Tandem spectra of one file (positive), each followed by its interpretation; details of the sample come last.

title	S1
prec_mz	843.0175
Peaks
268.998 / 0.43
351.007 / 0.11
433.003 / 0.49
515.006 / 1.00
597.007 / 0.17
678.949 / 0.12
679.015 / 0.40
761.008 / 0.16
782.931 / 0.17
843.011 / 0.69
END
Likely salt cluster ion: C20H30O20Na11+. Observed at 0.4 min.

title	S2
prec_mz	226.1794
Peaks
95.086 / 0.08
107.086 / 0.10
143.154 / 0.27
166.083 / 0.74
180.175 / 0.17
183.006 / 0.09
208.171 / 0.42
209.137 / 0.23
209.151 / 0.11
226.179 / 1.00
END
Tentative composition C13H24NO2+. Observed at 0.4 min.

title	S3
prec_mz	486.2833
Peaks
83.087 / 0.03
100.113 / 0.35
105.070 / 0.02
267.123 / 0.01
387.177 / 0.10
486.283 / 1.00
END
Ranked ion formulas (unconfirmed): C21H45NO9P+ (89% of fragment height). Low-mass fragments fit 105.070 C8H9+, 100.113 C6H14N+, 83.087 C6H11+. Observed at 0.5 min.

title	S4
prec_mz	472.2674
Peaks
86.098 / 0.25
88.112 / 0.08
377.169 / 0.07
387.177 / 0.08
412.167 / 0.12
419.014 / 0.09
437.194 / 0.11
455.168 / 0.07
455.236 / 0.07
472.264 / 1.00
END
Low-mass fragments fit 88.112 C5H14N+. Observed at 0.5 min.

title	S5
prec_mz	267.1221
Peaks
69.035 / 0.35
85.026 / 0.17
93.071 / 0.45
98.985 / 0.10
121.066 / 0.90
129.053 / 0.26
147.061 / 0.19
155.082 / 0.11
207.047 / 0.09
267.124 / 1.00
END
Tentative composition C14H19O5+. This scan alone may not settle the call. Observed at 0.5 min.
Peak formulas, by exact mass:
- m/z 267.124 precursor
- m/z 121.066 C8H9O+ (C6H10O4 lost)
- m/z 93.071 C7H9+ (C7H10O5 lost)

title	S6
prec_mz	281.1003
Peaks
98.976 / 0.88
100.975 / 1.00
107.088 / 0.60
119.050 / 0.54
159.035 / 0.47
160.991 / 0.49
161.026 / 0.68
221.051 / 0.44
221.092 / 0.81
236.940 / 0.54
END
Precursor loses C6H10O5 to 119.050. Observed at 0.5 min.

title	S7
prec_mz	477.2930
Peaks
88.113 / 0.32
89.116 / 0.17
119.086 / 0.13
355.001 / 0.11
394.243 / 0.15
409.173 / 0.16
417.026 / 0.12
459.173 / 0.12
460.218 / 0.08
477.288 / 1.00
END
Low-mass fragments fit 119.086 C9H11+, 88.113 C5H14N+. Observed at 0.5 min.

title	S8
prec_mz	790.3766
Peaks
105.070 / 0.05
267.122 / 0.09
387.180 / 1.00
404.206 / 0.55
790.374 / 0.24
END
C44H56NO12+; most likely C22H26O6 as [2M+NH4]+. No structure assigned. This ion alone may not settle the call. Observed at 0.6 min.
Peak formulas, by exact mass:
- m/z 790.374 precursor
- m/z 404.206 C22H30NO6+
- m/z 387.180 C22H27O6+
- m/z 267.122 C14H19O5+
- m/z 105.070 C8H9+

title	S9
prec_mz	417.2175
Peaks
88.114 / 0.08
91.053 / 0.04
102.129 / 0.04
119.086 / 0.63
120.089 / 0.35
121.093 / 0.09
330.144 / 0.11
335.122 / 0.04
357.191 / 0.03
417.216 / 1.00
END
Low-mass fragments fit 119.086 C9H11+, 102.129 C6H16N+. Observed at 0.6 min.

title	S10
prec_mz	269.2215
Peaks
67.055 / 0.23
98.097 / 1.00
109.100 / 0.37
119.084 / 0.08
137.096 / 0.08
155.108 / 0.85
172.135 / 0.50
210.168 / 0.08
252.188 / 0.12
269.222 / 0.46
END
Low-mass fragments fit 155.108 C9H15O2+, 98.097 C6H12N+, 67.055 C5H7+. Observed at 0.6 min.

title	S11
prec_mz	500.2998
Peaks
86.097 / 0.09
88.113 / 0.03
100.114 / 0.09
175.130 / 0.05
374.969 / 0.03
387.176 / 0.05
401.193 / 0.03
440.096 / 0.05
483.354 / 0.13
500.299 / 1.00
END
Low-mass fragments fit 88.113 C5H14N+, 86.097 C5H12N+. Often a marker: 86.097 (leucine or isoleucine immonium); isomers are possible. Observed at 0.7 min.

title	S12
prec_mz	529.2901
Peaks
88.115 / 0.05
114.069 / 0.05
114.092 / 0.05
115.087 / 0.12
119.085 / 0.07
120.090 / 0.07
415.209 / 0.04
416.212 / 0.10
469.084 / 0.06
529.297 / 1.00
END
Low-mass fragments fit 119.085 C9H11+, 115.087 C5H11N2O+. Observed at 0.7 min.

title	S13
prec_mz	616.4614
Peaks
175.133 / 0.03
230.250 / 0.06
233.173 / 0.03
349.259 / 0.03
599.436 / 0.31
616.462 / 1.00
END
Tentatively PPG (10), CC(O)COC(C)COC(C)COC(C)COC(C)COC(C)COC(C)COC(C)COC(C)COC(C)CO (C30H62O11, [M+NH4]+). Likely class: Organooxygen compounds. Observed at 0.8 min.
Peak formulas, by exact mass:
- m/z 616.462 precursor
- m/z 599.436 C30H63O11+ (NH3 lost)
- m/z 230.250 C14H32NO+
- m/z 175.133 C9H19O3+
Possible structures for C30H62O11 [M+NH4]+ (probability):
- PPG (10), CC(O)COC(C)COC(C)COC(C)COC(C)COC(C)COC(C)COC(C)COC(C)COC(C)CO, p=64%
- CC(O)COC(C)COC(C)COC(C)COC(C)COCC(C)OCC(C)OCC(C)OCC(C)OCC(C)O, p=11%
- not listed, p=25%

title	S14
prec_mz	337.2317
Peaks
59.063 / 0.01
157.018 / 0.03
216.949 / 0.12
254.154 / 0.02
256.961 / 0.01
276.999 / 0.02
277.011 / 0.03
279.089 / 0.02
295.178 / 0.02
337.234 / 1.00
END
Unknown. Observed at 0.8 min.

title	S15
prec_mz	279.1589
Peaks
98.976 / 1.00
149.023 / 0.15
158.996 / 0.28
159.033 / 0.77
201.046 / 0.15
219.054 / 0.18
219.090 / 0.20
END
Likely calcium adduct ion: CaC10H27N2O4+. Observed at 0.8 min.

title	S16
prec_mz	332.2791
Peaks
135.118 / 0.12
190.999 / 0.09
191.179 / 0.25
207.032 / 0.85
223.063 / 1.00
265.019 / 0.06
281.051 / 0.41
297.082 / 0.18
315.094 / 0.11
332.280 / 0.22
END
Likely siloxane background ion. Observed at 0.9 min.

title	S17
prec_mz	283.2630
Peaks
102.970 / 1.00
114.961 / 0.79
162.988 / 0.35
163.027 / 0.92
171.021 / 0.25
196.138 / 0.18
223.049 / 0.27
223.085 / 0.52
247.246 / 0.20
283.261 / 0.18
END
Tentative composition C18H35O2+. This scan alone may not settle the call. Some main peaks are unassigned, so the spectrum may be mixed. Observed at 0.9 min.

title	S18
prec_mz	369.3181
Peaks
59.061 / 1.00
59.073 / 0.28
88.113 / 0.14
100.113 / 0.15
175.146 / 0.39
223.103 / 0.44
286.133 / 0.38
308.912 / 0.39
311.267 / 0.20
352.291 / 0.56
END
Low-mass fragments fit 100.113 C6H14N+, 88.113 C5H14N+, 59.061 C2H7N2+. Observed at 0.9 min.

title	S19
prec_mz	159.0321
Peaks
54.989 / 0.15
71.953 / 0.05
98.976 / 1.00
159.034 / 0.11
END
Likely inorganic or metal-containing ion. Observed at 0.9 min.

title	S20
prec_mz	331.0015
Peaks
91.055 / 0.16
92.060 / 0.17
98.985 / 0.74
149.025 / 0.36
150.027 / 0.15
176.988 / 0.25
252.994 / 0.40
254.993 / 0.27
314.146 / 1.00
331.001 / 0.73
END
Low-mass fragments fit 91.055 C7H7+. Often a marker: 91.055 (benzyl or tropylium); isomers are possible. Observed at 1.0 min.

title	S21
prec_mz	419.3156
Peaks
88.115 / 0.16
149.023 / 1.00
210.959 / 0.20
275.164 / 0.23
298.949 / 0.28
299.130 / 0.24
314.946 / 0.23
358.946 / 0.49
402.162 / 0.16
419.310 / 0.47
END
Tentative composition C26H43O4+. Observed at 1.1 min.

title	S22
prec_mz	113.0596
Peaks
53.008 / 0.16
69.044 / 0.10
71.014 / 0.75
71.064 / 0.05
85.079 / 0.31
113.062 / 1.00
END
Precursor loses C3H6 to 71.014. Low-mass fragments fit 71.014 C3H3O2+, 69.044 C3H5N2+. Observed at 1.1 min.

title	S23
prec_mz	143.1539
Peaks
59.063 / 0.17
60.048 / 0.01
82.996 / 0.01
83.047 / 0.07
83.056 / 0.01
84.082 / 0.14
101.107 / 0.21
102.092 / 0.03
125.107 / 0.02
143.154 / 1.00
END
C8H19N2+; most likely C8H18N2 as [M+H]+. No structure assigned. Likely class: Organonitrogen compounds. Observed at 1.1 min.
Peak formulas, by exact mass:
- m/z 143.154 precursor
- m/z 101.107 C5H13N2+ (C3H6 lost)
- m/z 84.082 C5H10N+ (C3H9N lost)
Possible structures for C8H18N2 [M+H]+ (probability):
- N,N'-di(propan-2-yl)ethene-1,2-diamine, CC(C)NC=CNC(C)C, p=6%
- N,N'-di(propan-2-yl)ethanimidamide, CC(=NC(C)C)NC(C)C, p=6%
- not listed, p=88%

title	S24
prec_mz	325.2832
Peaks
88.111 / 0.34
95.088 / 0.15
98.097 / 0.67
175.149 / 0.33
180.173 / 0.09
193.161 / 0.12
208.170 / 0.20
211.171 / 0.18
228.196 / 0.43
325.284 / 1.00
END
Tentative composition C19H37N2O2+. This scan alone may not settle the call. Observed at 1.1 min.
Peak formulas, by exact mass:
- m/z 325.284 precursor
- m/z 228.196 C13H26NO2+ (C6H11N lost)
- m/z 208.170 C13H22NO+ (C6H15NO lost)
- m/z 175.149 C13H19+ (C6H18N2O2 lost)
- m/z 98.097 C6H12N+

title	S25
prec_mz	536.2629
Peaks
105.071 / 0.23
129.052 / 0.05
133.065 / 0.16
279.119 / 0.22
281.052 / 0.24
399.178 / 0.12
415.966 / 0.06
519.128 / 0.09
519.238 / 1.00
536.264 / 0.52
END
Precursor loses NH3 to 519.238. Low-mass fragments fit 105.071 C8H9+. Observed at 1.1 min.

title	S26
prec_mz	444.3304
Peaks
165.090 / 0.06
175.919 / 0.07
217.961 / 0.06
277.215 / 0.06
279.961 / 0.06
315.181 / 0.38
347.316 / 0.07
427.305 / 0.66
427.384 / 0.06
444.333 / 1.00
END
Likely CC(C)(C)CC(C)(C)c1ccc(OCCOCCOCCOCCOCCO)cc1 (C24H42O6, [M+NH4]+). Observed at 1.2 min.
Peak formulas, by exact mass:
- m/z 444.333 precursor
- m/z 427.305 C24H43O6+ (NH3 lost)
- m/z 347.316 C20H43O4+ (C4H3NO2 lost)
- m/z 315.181 C16H27O6+ from *c1ccc(OCCOCCOCCOCCOCCO)cc1
- m/z 165.090 C10H13O2+
Possible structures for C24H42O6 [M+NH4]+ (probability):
- CC(C)(C)CC(C)(C)c1ccc(OCCOCCOCCOCCOCCO)cc1, p=71%
- not listed, p=29%

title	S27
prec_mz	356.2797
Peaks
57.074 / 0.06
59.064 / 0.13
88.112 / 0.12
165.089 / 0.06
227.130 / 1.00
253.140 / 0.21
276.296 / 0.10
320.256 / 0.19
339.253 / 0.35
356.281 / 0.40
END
Precursor loses NH3 to 339.253. Low-mass fragments fit 88.112 C5H14N+. Observed at 1.2 min.

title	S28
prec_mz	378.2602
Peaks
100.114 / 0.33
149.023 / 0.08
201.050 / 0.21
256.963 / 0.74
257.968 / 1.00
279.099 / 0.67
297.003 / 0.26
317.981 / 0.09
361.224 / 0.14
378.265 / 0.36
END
Tentative composition C22H36NO4+. This scan alone may not settle the call. Some main peaks are unassigned, so the spectrum may be mixed. Observed at 1.2 min.

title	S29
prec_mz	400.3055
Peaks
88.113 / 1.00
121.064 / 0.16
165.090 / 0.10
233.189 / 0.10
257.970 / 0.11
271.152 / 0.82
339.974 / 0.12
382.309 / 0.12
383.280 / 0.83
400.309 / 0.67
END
Tentative composition C22H42NO5+. This spectrum alone may not be enough to confirm it. Observed at 1.2 min.
Peak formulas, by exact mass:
- m/z 400.309 precursor
- m/z 383.280 C22H39O5+ (NH3 lost)
- m/z 121.064 C8H9O+

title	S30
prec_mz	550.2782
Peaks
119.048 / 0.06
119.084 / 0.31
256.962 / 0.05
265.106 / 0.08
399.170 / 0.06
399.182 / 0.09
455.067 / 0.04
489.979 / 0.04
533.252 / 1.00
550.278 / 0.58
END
Tentative composition C32H40NO7+. Observed at 1.2 min.
Peak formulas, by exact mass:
- m/z 550.278 precursor
- m/z 533.252 C32H37O7+ (NH3 lost)
- m/z 399.182 C23H27O6+ (C9H13NO lost)
- m/z 265.106 C14H17O5+

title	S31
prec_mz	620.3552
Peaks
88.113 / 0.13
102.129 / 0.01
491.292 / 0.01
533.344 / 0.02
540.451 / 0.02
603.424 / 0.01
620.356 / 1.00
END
Ranked ion formulas (unconfirmed): C30H55NO10P+ (76% of fragment height). Low-mass fragments fit 102.129 C6H16N+, 88.113 C5H14N+. Observed at 1.2 min.

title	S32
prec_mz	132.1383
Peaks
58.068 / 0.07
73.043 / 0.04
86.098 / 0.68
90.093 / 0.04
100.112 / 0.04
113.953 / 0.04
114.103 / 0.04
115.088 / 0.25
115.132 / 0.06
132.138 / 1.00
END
Tentative composition C7H18NO+. This spectrum alone may not be enough to confirm it. Observed at 1.2 min.

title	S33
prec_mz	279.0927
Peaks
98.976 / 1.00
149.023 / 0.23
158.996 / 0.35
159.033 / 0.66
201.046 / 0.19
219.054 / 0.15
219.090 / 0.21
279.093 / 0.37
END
Likely metal adduct ion. Observed at 1.3 min.

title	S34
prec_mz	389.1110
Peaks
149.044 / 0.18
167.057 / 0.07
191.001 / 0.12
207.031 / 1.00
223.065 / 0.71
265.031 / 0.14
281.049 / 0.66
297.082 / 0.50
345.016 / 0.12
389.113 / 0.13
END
Likely siloxane background ion. Observed at 1.3 min.

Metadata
Organism or sample type: Rattus norvegicus
Study design: Plasma metabolomics of rats selected for high or low response to training (HRT, LRT) or high or low intrinsic running capacity (HCR, LCR). Aged rats were trained or left untrained, and young, mature and old animals were compared.
Run details: method: RP LC-QTOF; material: lipid standards
Project: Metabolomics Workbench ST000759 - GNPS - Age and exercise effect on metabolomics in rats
